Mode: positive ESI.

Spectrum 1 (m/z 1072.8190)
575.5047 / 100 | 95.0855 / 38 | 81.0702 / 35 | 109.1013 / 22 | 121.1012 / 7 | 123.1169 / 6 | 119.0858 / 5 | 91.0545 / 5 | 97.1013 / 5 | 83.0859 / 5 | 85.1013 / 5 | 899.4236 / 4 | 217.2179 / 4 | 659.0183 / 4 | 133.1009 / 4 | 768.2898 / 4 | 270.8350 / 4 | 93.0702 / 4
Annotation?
By mass alone: 123.1169 C9H15+, 121.1012 C9H13+, 119.0858 C9H11+, 109.1013 C8H13+, 95.0855 C7H11+, 81.0702 C6H9+. No confident formula. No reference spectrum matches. Eluted at 346 s.

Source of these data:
Species: Cucumis melo
Mass spectrometer: Q Exactive
Material: root, start section
Time: 5 days
Data set: bacterized roots
